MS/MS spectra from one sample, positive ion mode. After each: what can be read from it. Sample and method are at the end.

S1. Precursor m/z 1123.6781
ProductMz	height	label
1106.6550	150	C60H89N7NaO11+
1105.6179	232
1067.7177	59
1066.5966	537
1065.6334	999
1037.6281	42
995.6796	48
994.6112	86
844.4669	53
843.4698	139
What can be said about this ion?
C60H92N8NaO11+; most likely C60H92N8O11 as [M+Na]+. No structure assigned. Confidence 0.84. Retention 3313 s. CE 35.
Structure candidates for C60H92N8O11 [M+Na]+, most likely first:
  Aureobasidin A, CCC(C)C1NC(=O)C2CCCN2C(=O)C(Cc2ccccc2)N(C)C(=O)C(Cc2ccccc2)NC(=O)C(C(C)C)N(C)C(=O)C(C(C)CC)OC(=O)C(C(C)(C)O)N(C)C(=O)C(CC(C)C)NC(=O)C(C(C)C)N(C)C1=O 30%
  other 70%

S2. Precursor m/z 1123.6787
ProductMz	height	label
1106.6616	132	C60H89N7NaO11+
1105.6409	245
1067.7369	100
1066.6459	566
1065.5978	999	C56H82N8NaO11+
1037.6353	44
994.5193	70	C52H73N7NaO11+
845.5024	54
844.4630	167
843.4038	426
Which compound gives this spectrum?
Tentatively Aureobasidin A, CCC(C)C1NC(=O)C2CCCN2C(=O)C(Cc2ccccc2)N(C)C(=O)C(Cc2ccccc2)NC(=O)C(C(C)C)N(C)C(=O)C(C(C)CC)OC(=O)C(C(C)(C)O)N(C)C(=O)C(CC(C)C)NC(=O)C(C(C)C)N(C)C1=O or a related isomer (C60H92N8O11, [M+Na]+). A better scan would help confirm this. Confidence 0.68. Retention 3316 s. CE 35.
Structure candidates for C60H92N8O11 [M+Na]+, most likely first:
  Aureobasidin A, CCC(C)C1NC(=O)C2CCCN2C(=O)C(Cc2ccccc2)N(C)C(=O)C(Cc2ccccc2)NC(=O)C(C(C)C)N(C)C(=O)C(C(C)CC)OC(=O)C(C(C)(C)O)N(C)C(=O)C(CC(C)C)NC(=O)C(C(C)C)N(C)C1=O 68%
  other 32%

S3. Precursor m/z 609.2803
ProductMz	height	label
577.2734	215
449.2234	204	C30H29N2O2+
448.1839	940
436.1628	127
398.2755	203
397.1926	999
395.2927	143
368.2330	112
365.1931	122
195.0499	189	C6H11O7+
Annotation?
Likely Reserpine, COC(=O)C1C2CC3c4[nH]c5cc(OC)ccc5c4CCN3CC2CC(OC(=O)c2cc(OC)c(OC)c(OC)c2)C1OC (C33H40N2O9, [M+H]+). A better scan would help confirm this. Confidence 0.71. Retention 3314 s. CE 35.
Structure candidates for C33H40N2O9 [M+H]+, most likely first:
  Reserpine, COC(=O)C1C2CC3c4[nH]c5cc(OC)ccc5c4CCN3CC2CC(OC(=O)c2cc(OC)c(OC)c(OC)c2)C1OC 71%
  other 29%

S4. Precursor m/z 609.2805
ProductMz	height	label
577.2438	212
449.3205	207
448.1790	959	C26H26NO6+
436.2514	101
398.2363	235
397.2011	999	C24H29O5+
395.2081	121
368.2605	101	C24H34NO2+
365.1880	137
195.0372	170
Identity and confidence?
[M+H]+ of C33H40N2O9; best candidate, uncertain: Reserpine, COC(=O)C1C2CC3c4[nH]c5cc(OC)ccc5c4CCN3CC2CC(OC(=O)c2cc(OC)c(OC)c(OC)c2)C1OC. A better scan would help confirm this. Confidence 0.52. Retention 3311 s. CE 35.
Structure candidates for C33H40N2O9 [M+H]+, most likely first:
  Reserpine, COC(=O)C1C2CC3c4[nH]c5cc(OC)ccc5c4CCN3CC2CC(OC(=O)c2cc(OC)c(OC)c(OC)c2)C1OC 52%
  Methoserpidine, COC(=O)C1C2CC3c4[nH]c5ccc(OC)cc5c4CCN3CC2CC(OC(=O)c2cc(OC)c(OC)c(OC)c2)C1OC 20%
  other 28%

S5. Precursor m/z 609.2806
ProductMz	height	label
577.2586	254	C32H37N2O8+
449.2131	223
448.2208	980
436.1717	116
398.2569	227
397.3044	999
395.1982	134
368.2051	119	C19H30NO6+
365.1857	132	C22H25N2O3+
195.0818	186	C14H11O+
What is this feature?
Best ion formula, uncertain: C33H41N2O9+. A better scan would help confirm this. Confidence 0.88. Retention 3302 s. CE 35.

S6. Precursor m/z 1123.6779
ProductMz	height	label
1106.6450	154	C60H89N7NaO11+
1105.5721	233
1095.5328	35
1067.7048	79
1066.6179	582	C57H85N7NaO11+
1065.6040	999	C56H82N8NaO11+
1037.5964	48
995.5981	42
994.4808	75
863.4479	35
What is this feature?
Tentatively Aureobasidin A, CCC(C)C1NC(=O)C2CCCN2C(=O)C(Cc2ccccc2)N(C)C(=O)C(Cc2ccccc2)NC(=O)C(C(C)C)N(C)C(=O)C(C(C)CC)OC(=O)C(C(C)(C)O)N(C)C(=O)C(CC(C)C)NC(=O)C(C(C)C)N(C)C1=O or a related isomer (C60H92N8O11, [M+Na]+). A better scan would help confirm this. Confidence 0.68. Retention 3303 s. CE 35.
Structure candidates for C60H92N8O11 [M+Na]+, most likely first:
  Aureobasidin A, CCC(C)C1NC(=O)C2CCCN2C(=O)C(Cc2ccccc2)N(C)C(=O)C(Cc2ccccc2)NC(=O)C(C(C)C)N(C)C(=O)C(C(C)CC)OC(=O)C(C(C)(C)O)N(C)C(=O)C(CC(C)C)NC(=O)C(C(C)C)N(C)C1=O 68%
  other 32%

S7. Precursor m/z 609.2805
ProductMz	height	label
577.2828	230
449.2034	225
448.2659	993
436.1431	135	C24H22NO7+
398.2057	241
397.1834	999
395.3193	128
368.1717	120	C18H26NO7+
365.2241	119
195.0905	152	C13H11N2+
What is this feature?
[M+H]+ of C33H40N2O9; best candidate, uncertain: Reserpine, COC(=O)C1C2CC3c4[nH]c5cc(OC)ccc5c4CCN3CC2CC(OC(=O)c2cc(OC)c(OC)c(OC)c2)C1OC. A better scan would help confirm this. Confidence 0.52. Retention 3310 s. CE 35.
Structure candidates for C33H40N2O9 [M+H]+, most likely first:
  Reserpine, COC(=O)C1C2CC3c4[nH]c5cc(OC)ccc5c4CCN3CC2CC(OC(=O)c2cc(OC)c(OC)c(OC)c2)C1OC 52%
  Methoserpidine, COC(=O)C1C2CC3c4[nH]c5ccc(OC)cc5c4CCN3CC2CC(OC(=O)c2cc(OC)c(OC)c(OC)c2)C1OC 20%
  other 28%

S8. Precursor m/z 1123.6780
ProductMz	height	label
1106.6006	146
1105.5768	217
1067.6393	88
1066.5903	497
1065.5920	999	C56H82N8NaO11+
1037.5493	40
995.6056	35
994.5255	75	C52H73N7NaO11+
844.4274	51
843.3914	97
What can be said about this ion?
Tentatively Aureobasidin A, CCC(C)C1NC(=O)C2CCCN2C(=O)C(Cc2ccccc2)N(C)C(=O)C(Cc2ccccc2)NC(=O)C(C(C)C)N(C)C(=O)C(C(C)CC)OC(=O)C(C(C)(C)O)N(C)C(=O)C(CC(C)C)NC(=O)C(C(C)C)N(C)C1=O or a related isomer (C60H92N8O11, [M+Na]+). A better scan would help confirm this. Confidence 0.68. Retention 3311 s. CE 35.
Structure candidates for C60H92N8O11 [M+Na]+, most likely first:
  Aureobasidin A, CCC(C)C1NC(=O)C2CCCN2C(=O)C(Cc2ccccc2)N(C)C(=O)C(Cc2ccccc2)NC(=O)C(C(C)C)N(C)C(=O)C(C(C)CC)OC(=O)C(C(C)(C)O)N(C)C(=O)C(CC(C)C)NC(=O)C(C(C)C)N(C)C1=O 68%
  other 32%

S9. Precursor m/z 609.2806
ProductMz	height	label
577.2853	223
449.3037	230	C30H41O3+
448.1985	929	C23H30NO8+
436.2023	122
398.2544	204
397.1787	999
395.2443	131
368.1257	109
365.1855	145	C22H25N2O3+
195.1066	171
Which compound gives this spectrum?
[M+H]+ of C33H40N2O9; best candidate, uncertain: Reserpine, COC(=O)C1C2CC3c4[nH]c5cc(OC)ccc5c4CCN3CC2CC(OC(=O)c2cc(OC)c(OC)c(OC)c2)C1OC. Confidence 0.62. Retention 3304 s. CE 35.
Structure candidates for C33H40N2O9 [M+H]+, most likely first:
  Reserpine, COC(=O)C1C2CC3c4[nH]c5cc(OC)ccc5c4CCN3CC2CC(OC(=O)c2cc(OC)c(OC)c(OC)c2)C1OC 62%
  Methoserpidine, COC(=O)C1C2CC3c4[nH]c5ccc(OC)cc5c4CCN3CC2CC(OC(=O)c2cc(OC)c(OC)c(OC)c2)C1OC 25%
  other 13%

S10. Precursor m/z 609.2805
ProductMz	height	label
577.2678	252
449.1866	223
448.2195	999
436.0916	134
398.2100	214	C27H28NO2+
397.1901	990	C26H25N2O2+
395.2103	129
368.1832	109
365.2067	151	C19H29N2O5+
195.0708	174
Identity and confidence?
[M+H]+ of C33H40N2O9; best candidate, uncertain: Reserpine, COC(=O)C1C2CC3c4[nH]c5cc(OC)ccc5c4CCN3CC2CC(OC(=O)c2cc(OC)c(OC)c(OC)c2)C1OC. A better scan would help confirm this. Confidence 0.58. Retention 3305 s. CE 35.
Structure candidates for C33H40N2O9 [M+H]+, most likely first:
  Reserpine, COC(=O)C1C2CC3c4[nH]c5cc(OC)ccc5c4CCN3CC2CC(OC(=O)c2cc(OC)c(OC)c(OC)c2)C1OC 58%
  Methoserpidine, COC(=O)C1C2CC3c4[nH]c5ccc(OC)cc5c4CCN3CC2CC(OC(=O)c2cc(OC)c(OC)c(OC)c2)C1OC 20%
  other 22%

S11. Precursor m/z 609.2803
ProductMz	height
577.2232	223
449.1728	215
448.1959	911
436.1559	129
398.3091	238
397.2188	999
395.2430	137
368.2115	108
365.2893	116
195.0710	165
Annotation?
Ion formula C33H41N2O9+; adduct and structure open. Retention 3313 s. CE 35.

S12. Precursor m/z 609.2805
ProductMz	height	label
577.2492	236	C32H37N2O8+
449.1713	225
448.2239	952
436.0669	134
398.3182	218
397.2014	999	C24H29O5+
395.2130	136	C27H27N2O+
368.2360	126	C27H30N+
365.1969	144	C20H29O6+
195.0533	187
What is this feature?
[M+H]+ of C33H40N2O9; best candidate, uncertain: Reserpine, COC(=O)C1C2CC3c4[nH]c5cc(OC)ccc5c4CCN3CC2CC(OC(=O)c2cc(OC)c(OC)c(OC)c2)C1OC. A better scan would help confirm this. Confidence 0.52. Retention 3308 s. CE 35.
Structure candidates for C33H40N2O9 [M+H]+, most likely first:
  Reserpine, COC(=O)C1C2CC3c4[nH]c5cc(OC)ccc5c4CCN3CC2CC(OC(=O)c2cc(OC)c(OC)c(OC)c2)C1OC 52%
  Methoserpidine, COC(=O)C1C2CC3c4[nH]c5ccc(OC)cc5c4CCN3CC2CC(OC(=O)c2cc(OC)c(OC)c(OC)c2)C1OC 18%
  COC(=O)C1=C(OC)C(OC(=O)c2cc(OC)c(OC)c(OC)c2)CC2CN3CCC4c5ccc(OC)cc5NC4C3CC12 3%
  other 27%

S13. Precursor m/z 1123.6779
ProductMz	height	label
1106.6138	161
1105.5446	229
1095.4989	32
1067.6965	100
1066.6029	539
1065.6047	999	C56H82N8NaO11+
1037.6558	41
995.5083	34
994.5632	87
843.3840	30
Best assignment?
C60H92N8NaO11+; most likely C60H92N8O11 as [M+Na]+. No structure assigned. A better scan would help confirm this. Confidence 0.81. Retention 3308 s. CE 35.
Structure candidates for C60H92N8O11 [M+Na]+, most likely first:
  Aureobasidin A, CCC(C)C1NC(=O)C2CCCN2C(=O)C(Cc2ccccc2)N(C)C(=O)C(Cc2ccccc2)NC(=O)C(C(C)C)N(C)C(=O)C(C(C)CC)OC(=O)C(C(C)(C)O)N(C)C(=O)C(CC(C)C)NC(=O)C(C(C)C)N(C)C1=O 29%
  other 71%

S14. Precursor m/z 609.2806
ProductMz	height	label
577.2594	195	C32H37N2O8+
449.2038	231
448.1880	939
436.1784	85	C25H26NO6+
398.3818	225
397.2715	999
395.2139	144
368.2019	90	C26H26NO+
365.1207	148	C18H21O8+
195.0702	147
Identity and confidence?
Best ion formula, uncertain: C33H41N2O9+. A better scan would help confirm this. Confidence 0.80. Retention 3307 s. CE 35.

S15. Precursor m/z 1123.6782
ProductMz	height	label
1106.5509	172
1105.5859	248
1067.6226	85	C56H84N8NaO11+
1066.5801	641
1065.5917	999	C56H82N8NaO11+
1037.5549	38
995.6167	50
994.5237	74	C52H73N7NaO11+
844.3977	117
843.4122	271
Annotation?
Tentatively Aureobasidin A, CCC(C)C1NC(=O)C2CCCN2C(=O)C(Cc2ccccc2)N(C)C(=O)C(Cc2ccccc2)NC(=O)C(C(C)C)N(C)C(=O)C(C(C)CC)OC(=O)C(C(C)(C)O)N(C)C(=O)C(CC(C)C)NC(=O)C(C(C)C)N(C)C1=O or a related isomer (C60H92N8O11, [M+Na]+). A better scan would help confirm this. Confidence 0.68. Retention 3314 s. CE 35.
Structure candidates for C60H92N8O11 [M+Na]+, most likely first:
  Aureobasidin A, CCC(C)C1NC(=O)C2CCCN2C(=O)C(Cc2ccccc2)N(C)C(=O)C(Cc2ccccc2)NC(=O)C(C(C)C)N(C)C(=O)C(C(C)CC)OC(=O)C(C(C)(C)O)N(C)C(=O)C(CC(C)C)NC(=O)C(C(C)C)N(C)C1=O 68%
  other 32%

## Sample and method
Study organism: Cucurbita maxima
Instrument: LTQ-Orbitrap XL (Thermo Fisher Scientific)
This injection: isolate: KDRI2022_SE67_CM0001; organism: Cucurbita maxima; treatment: raw; tissue: fruit
Study: LC-MS analysis of boiled squash
Accession: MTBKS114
